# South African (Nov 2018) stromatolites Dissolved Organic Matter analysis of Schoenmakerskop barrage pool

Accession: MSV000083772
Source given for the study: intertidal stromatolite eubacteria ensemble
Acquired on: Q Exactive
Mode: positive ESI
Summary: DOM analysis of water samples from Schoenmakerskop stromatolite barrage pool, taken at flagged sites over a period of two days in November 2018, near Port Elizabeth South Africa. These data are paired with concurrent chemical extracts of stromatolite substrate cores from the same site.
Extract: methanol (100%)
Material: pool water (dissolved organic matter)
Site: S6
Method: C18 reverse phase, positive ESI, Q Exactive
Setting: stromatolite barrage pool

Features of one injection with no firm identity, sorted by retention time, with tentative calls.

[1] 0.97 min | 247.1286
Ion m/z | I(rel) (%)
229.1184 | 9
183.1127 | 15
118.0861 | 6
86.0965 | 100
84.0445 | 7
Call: C10H19N2O5+; most likely C10H18N2O5 as [M+H]+. No structure assigned. (p = 0.99).
Chance of each structure for C10H18N2O5 [M+H]+: Leu-Asp, CC(C)CC(N)C(=O)NC(CC(=O)O)C(=O)O, p=6%; Ile-Asp, CCC(C)C(N)C(=O)NC(CC(=O)O)C(=O)O, p=5%; something else, p=89%
Peak assignments: 84.0445: C4H6NO+; 86.0965: C5H12N+; 118.0861: C5H12NO2+; 183.1127: C9H15N2O2+ (loss of CH2O2 + H2O); 229.1184: C10H17N2O4+ (loss of H2O)

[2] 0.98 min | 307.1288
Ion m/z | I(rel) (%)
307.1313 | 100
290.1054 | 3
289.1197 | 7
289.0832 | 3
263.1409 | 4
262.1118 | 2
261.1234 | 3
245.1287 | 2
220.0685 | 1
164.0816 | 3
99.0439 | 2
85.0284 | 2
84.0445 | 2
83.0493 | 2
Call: Precursor loses CH2O2 to 261.1234. Low-mass fragments fit 99.0439 C5H7O2+, 85.0284 C4H5O2+, 84.0445 C4H6NO+, 83.0493 C5H7O+. Formula: undetermined. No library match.

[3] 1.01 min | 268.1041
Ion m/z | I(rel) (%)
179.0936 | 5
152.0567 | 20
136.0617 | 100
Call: Tentatively Adenosine, Nc1ncnc2c1ncn2C1OC(CO)C(O)C1O (C10H13N5O4, [M+H]+). (p = 0.66).
Chance of each structure for C10H13N5O4 [M+H]+: Adenosine, Nc1ncnc2c1ncn2C1OC(CO)C(O)C1O, p=66%; something else, p=34%
Peak assignments: 136.0617: C5H6N5+; 152.0567: C5H6N5O+; 179.0936: C8H11N4O+ (loss of C2H3NO3)

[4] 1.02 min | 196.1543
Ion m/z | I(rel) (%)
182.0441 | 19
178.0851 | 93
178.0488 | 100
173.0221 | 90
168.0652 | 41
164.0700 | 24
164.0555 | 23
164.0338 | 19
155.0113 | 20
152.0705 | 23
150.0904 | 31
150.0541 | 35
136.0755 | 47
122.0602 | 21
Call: Tentative composition C8H22NO4+. A better scan would help confirm this.

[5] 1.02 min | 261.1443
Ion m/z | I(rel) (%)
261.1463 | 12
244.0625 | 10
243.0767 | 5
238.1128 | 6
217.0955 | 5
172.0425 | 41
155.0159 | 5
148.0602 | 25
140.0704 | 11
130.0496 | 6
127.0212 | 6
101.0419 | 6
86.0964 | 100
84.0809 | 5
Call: Tentatively Isoleucylglutamate, CCC(C)C(N)C(=O)NC(CCC(=O)O)C(=O)O or a related isomer (C11H20N2O5, [M+H]+). Likely class: Carboxylic acids and derivatives. (p = 0.51).
Peak assignments: 84.0809: C5H10N+; 86.0964: C5H12N+; 130.0496: C5H8NO3+; 140.0704: C7H10NO2+; 148.0602: C5H10NO4+; 261.1463: C11H21N2O5+ precursor

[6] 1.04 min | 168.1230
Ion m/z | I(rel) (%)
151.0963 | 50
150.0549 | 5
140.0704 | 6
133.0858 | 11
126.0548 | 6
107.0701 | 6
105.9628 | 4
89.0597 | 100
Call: [M+NH4]+ of C6H14O4, probably Triethylene glycol, OCCOCCOCCO. (p = 0.81).
Chance of each structure for C6H14O4 [M+NH4]+: Triethylene glycol, OCCOCCOCCO, p=81%; something else, p=19%
Peak assignments: 89.0597: C4H9O2+ (piece *CCOCCO); 107.0701: C4H11O3+ (piece *OCCOCCO); 151.0963: C6H15O4+ (loss of NH3)

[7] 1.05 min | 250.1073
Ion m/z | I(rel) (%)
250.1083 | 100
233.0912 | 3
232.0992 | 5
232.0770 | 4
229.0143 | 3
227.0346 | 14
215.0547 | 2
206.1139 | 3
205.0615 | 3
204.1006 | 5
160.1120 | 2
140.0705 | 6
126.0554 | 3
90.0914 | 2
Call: Ion formula C13H16NO4+; adduct and structure open. A better scan would help confirm this.

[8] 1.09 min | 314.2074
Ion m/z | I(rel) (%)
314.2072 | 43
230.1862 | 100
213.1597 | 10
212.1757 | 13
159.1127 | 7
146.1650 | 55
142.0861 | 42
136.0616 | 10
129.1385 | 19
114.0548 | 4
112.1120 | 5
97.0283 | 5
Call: Low-mass fragments fit 159.1127 C7H15N2O2+, 146.1650 C7H20N3+, 142.0861 C7H12NO2+, 136.0616 C5H6N5+, 129.1385 C7H17N2+, 97.0283 C5H5O2+. Ranked ion formulas (unconfirmed): C15H28N3O4+ (88% of fragment height). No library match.

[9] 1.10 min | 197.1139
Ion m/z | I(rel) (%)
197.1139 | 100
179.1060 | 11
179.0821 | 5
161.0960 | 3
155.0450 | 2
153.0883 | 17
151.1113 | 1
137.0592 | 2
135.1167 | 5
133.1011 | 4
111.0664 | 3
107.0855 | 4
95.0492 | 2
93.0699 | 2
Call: Tentative composition C7H13N6O+. A better scan would help confirm this.

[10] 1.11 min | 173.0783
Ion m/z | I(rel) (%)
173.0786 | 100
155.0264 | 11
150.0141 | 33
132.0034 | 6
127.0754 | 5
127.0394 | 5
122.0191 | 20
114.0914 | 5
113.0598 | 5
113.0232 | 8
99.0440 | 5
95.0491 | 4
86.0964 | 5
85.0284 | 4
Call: Low-mass fragments fit 127.0394 C6H7O3+, 113.0232 C5H5O3+, 99.0440 C5H7O2+. Formula: undetermined. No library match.

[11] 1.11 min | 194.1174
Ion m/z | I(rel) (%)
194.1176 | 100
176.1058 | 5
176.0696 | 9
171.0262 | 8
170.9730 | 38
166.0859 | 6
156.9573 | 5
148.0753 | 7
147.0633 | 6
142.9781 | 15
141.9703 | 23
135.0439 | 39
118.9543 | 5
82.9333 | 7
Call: Ion formula C11H16NO2+; adduct and structure open. A better scan would help confirm this.

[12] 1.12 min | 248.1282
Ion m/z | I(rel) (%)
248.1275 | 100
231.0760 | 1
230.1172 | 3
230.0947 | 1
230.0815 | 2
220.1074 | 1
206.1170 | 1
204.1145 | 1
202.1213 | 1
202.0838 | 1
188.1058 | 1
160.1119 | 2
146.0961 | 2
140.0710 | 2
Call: Tentative composition C14H18NO3+. (p = 0.59).
Peak assignments: 140.0710: C7H10NO2+; 146.0961: C10H12N+; 160.1119: C11H14N+ (loss of C3H4O3); 204.1145: C13H16O2+•; 206.1170: C12H16NO2+ (loss of C2H2O); 230.1172: C14H16NO2+ (loss of H2O); 248.1275: C14H18NO3+ precursor

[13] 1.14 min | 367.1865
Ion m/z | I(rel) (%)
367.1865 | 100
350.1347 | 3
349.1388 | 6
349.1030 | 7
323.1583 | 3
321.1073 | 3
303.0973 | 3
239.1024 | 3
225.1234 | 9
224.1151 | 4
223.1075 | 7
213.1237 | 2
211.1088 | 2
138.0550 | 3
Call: Tentative composition C18H27N2O6+. (p = 0.54).
Peak assignments: 138.0550: C7H8NO2+; 213.1237: C10H17N2O3+; 223.1075: C11H15N2O3+; 224.1151: C11H16N2O3+•; 225.1234: C11H17N2O3+; 239.1024: C11H15N2O4+; 367.1865: C18H27N2O6+ precursor

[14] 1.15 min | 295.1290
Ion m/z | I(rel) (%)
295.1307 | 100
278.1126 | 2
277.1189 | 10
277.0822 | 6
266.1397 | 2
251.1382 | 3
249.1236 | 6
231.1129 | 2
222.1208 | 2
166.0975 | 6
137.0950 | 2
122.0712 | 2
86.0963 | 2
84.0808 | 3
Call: Precursor loses H2O to 277.1189, CO2 to 251.1382, CH2O2 to 249.1236, CH2O2 + H2O to 231.1129. Low-mass fragments fit 166.0975 C8H12N3O+, 122.0712 C6H8N3+, 86.0963 C5H12N+, 84.0808 C5H10N+. Formula: undetermined. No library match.

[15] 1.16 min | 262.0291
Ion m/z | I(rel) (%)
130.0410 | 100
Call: Tentatively Emtricitabine carboxylic acid, Nc1nc(=O)n(C2CSC(C(=O)O)O2)cc1F (C8H8FN3O4S, [M+H]+). (p = 0.57).
Chance of each structure for C8H8FN3O4S [M+H]+: Emtricitabine carboxylic acid, Nc1nc(=O)n(C2CSC(C(=O)O)O2)cc1F, p=57%; something else, p=43%
Peak assignments: 130.0410: C4H5FN3O+

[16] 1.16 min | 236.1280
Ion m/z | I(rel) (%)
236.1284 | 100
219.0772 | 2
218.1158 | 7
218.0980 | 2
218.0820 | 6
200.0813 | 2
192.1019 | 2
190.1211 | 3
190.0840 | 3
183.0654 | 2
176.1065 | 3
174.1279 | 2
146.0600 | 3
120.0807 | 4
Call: Tentative composition C13H18NO3+.

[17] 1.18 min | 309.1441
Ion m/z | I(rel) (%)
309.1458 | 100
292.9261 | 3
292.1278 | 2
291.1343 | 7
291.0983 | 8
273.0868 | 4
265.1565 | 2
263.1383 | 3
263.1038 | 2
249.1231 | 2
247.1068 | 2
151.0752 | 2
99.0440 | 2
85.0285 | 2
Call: C15H21N2O5+; most likely C15H20N2O5 as [M+H]+. No structure assigned. A better scan would help confirm this. (p = 0.72).
Peak assignments: 85.0285: C4H5O2+; 99.0440: C5H7O2+; 151.0752: C9H11O2+; 247.1068: C13H15N2O3+ (loss of C2H6O2); 249.1231: C13H17N2O3+ (loss of C2H4O2); 263.1383: C14H19N2O3+ (loss of CH2O2); 291.1343: C15H19N2O4+ (loss of H2O); 309.1458: C15H21N2O5+ precursor

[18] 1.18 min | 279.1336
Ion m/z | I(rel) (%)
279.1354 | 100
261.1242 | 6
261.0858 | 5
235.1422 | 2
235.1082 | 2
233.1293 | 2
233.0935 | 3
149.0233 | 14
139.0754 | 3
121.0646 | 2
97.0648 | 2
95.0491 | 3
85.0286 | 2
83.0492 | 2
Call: C14H19N2O4+; most likely C14H18N2O4 as [M+H]+. No structure assigned. A better scan would help confirm this. (p = 0.72).
Peak assignments: 83.0492: C5H7O+; 85.0286: C4H5O2+; 95.0491: C6H7O+; 97.0648: C6H9O+; 121.0646: C8H9O+; 139.0754: C8H11O2+; 149.0233: C8H5O3+; 235.1082: C12H15N2O3+ (loss of C2H4O); 261.1242: C14H17N2O3+ (loss of H2O); 279.1354: C14H19N2O4+ precursor

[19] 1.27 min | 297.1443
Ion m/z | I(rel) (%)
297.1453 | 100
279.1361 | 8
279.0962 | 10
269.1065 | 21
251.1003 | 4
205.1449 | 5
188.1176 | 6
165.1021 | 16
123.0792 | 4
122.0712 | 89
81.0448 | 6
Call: Tentative composition C15H17N6O+. (p = 0.74).
Peak assignments: 81.0448: C4H5N2+; 122.0712: C6H8N3+; 165.1021: C9H13N2O+; 188.1176: C11H14N3+; 279.1361: C15H15N6+ (loss of H2O); 297.1453: C15H17N6O+ precursor

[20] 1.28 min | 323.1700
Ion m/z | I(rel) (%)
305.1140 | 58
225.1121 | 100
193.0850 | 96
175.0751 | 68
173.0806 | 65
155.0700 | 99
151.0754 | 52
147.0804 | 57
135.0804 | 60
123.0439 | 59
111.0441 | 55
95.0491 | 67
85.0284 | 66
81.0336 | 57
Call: Low-mass fragments fit 173.0806 C8H13O4+, 123.0439 C7H7O2+, 111.0441 C6H7O2+, 95.0491 C6H7O+, 85.0284 C4H5O2+, 81.0336 C5H5O+. Formula: undetermined. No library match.

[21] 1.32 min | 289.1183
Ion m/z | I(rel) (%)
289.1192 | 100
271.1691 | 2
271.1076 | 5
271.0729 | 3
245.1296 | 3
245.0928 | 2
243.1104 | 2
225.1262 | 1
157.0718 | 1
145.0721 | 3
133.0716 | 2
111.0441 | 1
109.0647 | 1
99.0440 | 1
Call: Tentative composition C15H17N2O4+. A better scan would help confirm this.

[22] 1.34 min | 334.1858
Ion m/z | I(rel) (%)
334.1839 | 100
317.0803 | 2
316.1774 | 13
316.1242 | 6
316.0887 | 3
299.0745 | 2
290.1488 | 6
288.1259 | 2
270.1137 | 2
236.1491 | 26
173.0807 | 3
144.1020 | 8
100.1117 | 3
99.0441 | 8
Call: Low-mass fragments fit 173.0807 C8H13O4+, 144.1020 C7H14NO2+, 100.1117 C6H14N+, 99.0441 C5H7O2+. Formula: undetermined. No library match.

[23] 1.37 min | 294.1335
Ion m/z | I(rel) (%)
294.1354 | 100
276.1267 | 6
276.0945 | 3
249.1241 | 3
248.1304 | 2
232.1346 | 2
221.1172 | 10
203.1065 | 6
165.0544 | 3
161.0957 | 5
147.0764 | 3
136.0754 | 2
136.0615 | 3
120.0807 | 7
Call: Low-mass fragments fit 161.0957 C11H13O+, 147.0764 C5H11N2O3+, 136.0754 C8H10NO+, 136.0615 C5H6N5+, 120.0807 C8H10N+. Formula: undetermined. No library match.

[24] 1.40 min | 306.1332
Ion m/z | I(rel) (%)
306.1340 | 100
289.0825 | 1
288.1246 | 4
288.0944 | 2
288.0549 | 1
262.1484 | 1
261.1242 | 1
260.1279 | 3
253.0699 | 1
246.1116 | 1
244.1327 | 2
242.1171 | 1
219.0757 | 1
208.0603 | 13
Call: C16H20NO5+; most likely C16H19NO5 as [M+H]+. No structure assigned. (p = 0.72).
Chance of each structure for C16H19NO5 [M+H]+: CCCCC1(O)CC(=O)OCc2c1cc1n(c2=O)CCC1=O, p=17%; something else, p=83%
Peak assignments: 208.0603: C10H10NO4+ (loss of C6H10O); 242.1171: C15H16NO2+ (loss of CH2O2 + H2O); 244.1327: C15H18NO2+ (loss of CH2O3); 246.1116: C14H16NO3+ (loss of C2H4O2); 260.1279: C15H18NO3+ (loss of CH2O2); 306.1340: C16H20NO5+ precursor

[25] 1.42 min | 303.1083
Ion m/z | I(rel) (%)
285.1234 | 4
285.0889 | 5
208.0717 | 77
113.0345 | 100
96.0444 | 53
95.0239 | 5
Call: Ranked ion formulas (unconfirmed): C14H15N4O4+ (73% of fragment height). Top candidate: [M+H]+ of C14H14N4O4. Under C14H15N4O4+: peaks explained: 208.0717 C9H10N3O3+, 113.0345 C4H5N2O2+, 96.0444 C5H6NO+, 95.0239 C4H3N2O+. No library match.

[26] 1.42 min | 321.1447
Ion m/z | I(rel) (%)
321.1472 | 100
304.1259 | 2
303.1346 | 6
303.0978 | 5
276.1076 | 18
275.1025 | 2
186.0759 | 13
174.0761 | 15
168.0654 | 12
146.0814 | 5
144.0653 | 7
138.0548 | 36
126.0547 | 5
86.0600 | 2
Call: Precursor loses H2O to 303.1346. Low-mass fragments fit 174.0761 C7H12NO4+, 168.0654 C8H10NO3+, 146.0814 C6H12NO3+, 144.0653 C6H10NO3+, 138.0548 C7H8NO2+, 126.0547 C6H8NO2+, 86.0600 C4H8NO+. Formula: undetermined. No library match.

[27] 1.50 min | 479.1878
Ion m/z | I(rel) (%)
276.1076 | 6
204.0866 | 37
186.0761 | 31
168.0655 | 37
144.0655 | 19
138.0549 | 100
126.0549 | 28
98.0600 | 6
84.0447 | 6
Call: [M+H-H2O]+ of C19H32N2O13; probably (NAG)(NAM)-None, CC(=O)NC1C(OC2C(CO)OC(O)C(NC(C)=O)C2OC(C)C(=O)O)OC(CO)C(O)C1O or a near isomer. Likely class: Organooxygen compounds. (p = 0.82).
Chance of each structure: (NAG)(NAM)-None, CC(=O)NC1C(OC2C(CO)OC(O)C(NC(C)=O)C2OC(C)C(=O)O)OC(CO)C(O)C1O as [M+H-H2O]+, p=48%; (NAG)(anNAM)-None, CC(=O)NC1C(OC2C3COC(O3)C(NC(C)=O)C2OC(C)C(=O)O)OC(CO)C(O)C1O as [M+H]+, p=7%; beta-MurNAc-(1->4)-GlcpNAc, CC(=O)NC1C(O)OC(CO)C(OC2OC(CO)C(O)C(OC(C)C(=O)O)C2NC(C)=O)C1O as [M+H-H2O]+, p=7%; CC(=O)NC1C(OC(=O)C(C)OC2C(O)C(CO)OC(O)C2NC(C)=O)OC(CO)C(O)C1O as [M+H-H2O]+, p=3%; something else, p=35%
Peak assignments: 84.0447: C4H6NO+; 98.0600: C5H8NO+; 126.0549: C6H8NO2+; 138.0549: C7H8NO2+; 144.0655: C6H10NO3+; 168.0655: C8H10NO3+; 186.0761: C8H12NO4+; 204.0866: C8H14NO5+; 276.1076: C11H18NO7+

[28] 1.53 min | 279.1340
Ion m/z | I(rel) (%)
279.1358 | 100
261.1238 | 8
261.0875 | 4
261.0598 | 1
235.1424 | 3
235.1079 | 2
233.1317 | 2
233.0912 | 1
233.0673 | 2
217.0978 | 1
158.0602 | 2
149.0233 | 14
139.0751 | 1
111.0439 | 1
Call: Precursor loses H2O to 261.1238, C2H6O to 233.0912. Low-mass fragments fit 111.0439 C6H7O2+. Formula: undetermined. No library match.

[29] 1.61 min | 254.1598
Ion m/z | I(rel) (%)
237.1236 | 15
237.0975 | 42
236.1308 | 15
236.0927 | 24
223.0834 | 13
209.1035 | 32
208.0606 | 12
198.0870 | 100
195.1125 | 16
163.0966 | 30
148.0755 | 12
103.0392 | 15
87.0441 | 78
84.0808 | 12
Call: Precursor loses C3H9NO2 to 163.0966. Low-mass fragments fit 163.0966 C7H15O4+. Formula: undetermined. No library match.
